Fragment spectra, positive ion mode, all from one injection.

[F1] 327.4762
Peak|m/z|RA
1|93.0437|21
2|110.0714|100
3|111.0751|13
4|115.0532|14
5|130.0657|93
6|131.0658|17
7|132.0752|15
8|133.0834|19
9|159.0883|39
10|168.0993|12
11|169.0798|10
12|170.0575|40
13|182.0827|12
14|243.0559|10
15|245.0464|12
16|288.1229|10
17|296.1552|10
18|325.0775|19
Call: Fragments with one fitting formula: 115.0532 C9H7+, 93.0437 C5H5N2+. Formula: undetermined. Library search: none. Observed at 3.5 min.

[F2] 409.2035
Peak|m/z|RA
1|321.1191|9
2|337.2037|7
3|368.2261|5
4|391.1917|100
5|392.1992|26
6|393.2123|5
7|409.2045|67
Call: Neutral losses: H2O to 391.1917. Candidate ion formulas, none certain: C25H30ClN2O+ (70% of fragment height). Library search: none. Observed at 2.6 min.

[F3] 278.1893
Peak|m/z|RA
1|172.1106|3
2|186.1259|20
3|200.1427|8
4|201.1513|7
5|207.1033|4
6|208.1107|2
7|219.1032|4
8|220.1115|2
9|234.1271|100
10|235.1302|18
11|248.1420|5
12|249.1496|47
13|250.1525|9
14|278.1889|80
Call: Candidate ion formulas, none certain: C20H24N+ (75% of fragment height). The first would be C20H23N as [M+H]+. If C20H24N+: assigned ions: 248.1420 C18H18N+, 234.1271 C17H16N+, 200.1427 C14H18N+, 186.1259 C13H16N+. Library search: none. Observed at 4.3 min.

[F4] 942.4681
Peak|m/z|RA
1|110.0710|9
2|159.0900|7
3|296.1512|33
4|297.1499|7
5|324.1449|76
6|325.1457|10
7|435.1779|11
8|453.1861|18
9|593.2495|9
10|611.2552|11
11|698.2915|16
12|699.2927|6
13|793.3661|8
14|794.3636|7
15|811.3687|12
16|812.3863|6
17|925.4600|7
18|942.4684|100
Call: [M+H]+ of C43H63N11O13; probably CC(C)CC(NC(=O)C(CC(C)C)NC(=O)C(CO)NC(=O)C(C)NC(=O)C(CO)NC(=O)C(CCC(=O)O)NC(=O)C(Cc1c[nH]c2ccccc12)NC(=O)C(N)Cc1cnc[nH]1)C(=O)O or a near isomer. Class: Polypeptides. Observed at 3.5 min.
Peaks: 942.4684 C43H64N11O13+ (precursor); 159.0900 C10H11N2+; 110.0710 C5H8N3+
Ranked candidates for C43H63N11O13 [M+H]+: CC(C)CC(NC(=O)C(CC(C)C)NC(=O)C(CO)NC(=O)C(C)NC(=O)C(CO)NC(=O)C(CCC(=O)O)NC(=O)C(Cc1c[nH]c2ccccc12)NC(=O)C(N)Cc1cnc[nH]1)C(=O)O 0.72; not listed 0.28

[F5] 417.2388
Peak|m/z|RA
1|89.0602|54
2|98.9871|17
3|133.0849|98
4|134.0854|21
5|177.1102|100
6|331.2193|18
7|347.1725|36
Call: Likely magnesium adduct ion: MgC13H37N4O9+. Observed at 3.7 min.

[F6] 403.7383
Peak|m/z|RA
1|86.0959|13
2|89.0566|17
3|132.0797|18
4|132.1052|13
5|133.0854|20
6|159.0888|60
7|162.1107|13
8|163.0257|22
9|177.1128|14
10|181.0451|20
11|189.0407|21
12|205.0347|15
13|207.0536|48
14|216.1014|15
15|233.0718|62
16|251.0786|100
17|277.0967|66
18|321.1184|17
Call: Fragments with one fitting formula: 132.0797 C9H10N+, 86.0959 C5H12N+. Formula: undetermined. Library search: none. Observed at 3.7 min.

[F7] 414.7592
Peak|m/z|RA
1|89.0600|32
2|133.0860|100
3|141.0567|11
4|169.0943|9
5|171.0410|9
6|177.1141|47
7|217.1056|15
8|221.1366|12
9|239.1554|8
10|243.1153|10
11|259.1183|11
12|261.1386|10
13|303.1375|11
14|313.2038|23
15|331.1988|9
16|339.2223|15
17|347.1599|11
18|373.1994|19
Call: Fragments with one fitting formula: 133.0860 C6H13O3+, 89.0600 C4H9O2+. Commonly read as 133.0860 (polyethylene glycol unit), 89.0600 (polyethylene glycol unit), though other structures fit. Formula: undetermined. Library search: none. Observed at 3.7 min.

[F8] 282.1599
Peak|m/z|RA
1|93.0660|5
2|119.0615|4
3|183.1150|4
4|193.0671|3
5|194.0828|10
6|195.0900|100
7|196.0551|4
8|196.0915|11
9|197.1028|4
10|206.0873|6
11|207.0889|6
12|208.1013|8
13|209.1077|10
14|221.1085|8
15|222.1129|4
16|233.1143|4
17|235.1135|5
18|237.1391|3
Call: C17H20N3O+; most likely C17H19N3O as [M+H]+. No structure assigned. Observed at 3.1 min.
Peaks: 209.1077 C14H13N2+ loss of C3H7NO; 195.0900 C13H11N2+ loss of C4H9NO; 194.0828 C13H10N2+•
Ranked candidates for C17H19N3O [M+H]+: Mirtazapine-N-oxide, C[N+]1([O-])CCN2c3ncccc3Cc3ccccc3C2C1 0.48; CC12CCC(C(N)=O)(c3nc4ccccc4nc31)C2(C)C 0.04; not listed 0.48

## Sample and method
Sample origin: Homo sapiens
MS platform: maXis
Material: plasma
Title: S aureus infection biomarkers
MassIVE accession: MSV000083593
